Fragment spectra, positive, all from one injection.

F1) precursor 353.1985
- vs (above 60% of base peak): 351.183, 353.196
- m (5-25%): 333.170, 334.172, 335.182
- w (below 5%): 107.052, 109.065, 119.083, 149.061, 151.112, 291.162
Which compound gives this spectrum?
Formula candidates: C19H29O6+ (80% of fragment height). RT 3.6 min.

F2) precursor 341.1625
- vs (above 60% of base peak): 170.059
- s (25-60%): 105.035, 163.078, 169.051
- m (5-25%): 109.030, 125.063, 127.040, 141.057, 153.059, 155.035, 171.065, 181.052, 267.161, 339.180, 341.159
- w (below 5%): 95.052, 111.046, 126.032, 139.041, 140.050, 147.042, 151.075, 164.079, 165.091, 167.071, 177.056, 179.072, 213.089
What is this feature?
Formula candidates: C14H29O7S+ (90% of fragment height); C16H26N2O4P+ (90% of fragment height). RT 3.6 min.

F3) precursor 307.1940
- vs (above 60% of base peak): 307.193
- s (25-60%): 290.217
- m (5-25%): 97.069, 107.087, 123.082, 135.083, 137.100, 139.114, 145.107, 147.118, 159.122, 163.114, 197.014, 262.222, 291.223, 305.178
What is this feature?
Best ion formula, uncertain: C18H27O4+. This scan alone may not settle the call. RT 4.5 min.

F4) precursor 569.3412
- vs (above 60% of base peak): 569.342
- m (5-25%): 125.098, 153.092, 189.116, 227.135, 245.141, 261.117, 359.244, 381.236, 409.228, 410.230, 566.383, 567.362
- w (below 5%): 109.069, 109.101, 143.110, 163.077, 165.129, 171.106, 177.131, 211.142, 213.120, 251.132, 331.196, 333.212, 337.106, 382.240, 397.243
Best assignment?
Low-mass fragments fit 165.129 C11H17O+, 125.098 C8H13O+. RT 5.6 min.

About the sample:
Organism or sample type: Homo sapiens
MS platform: maXis
Preparation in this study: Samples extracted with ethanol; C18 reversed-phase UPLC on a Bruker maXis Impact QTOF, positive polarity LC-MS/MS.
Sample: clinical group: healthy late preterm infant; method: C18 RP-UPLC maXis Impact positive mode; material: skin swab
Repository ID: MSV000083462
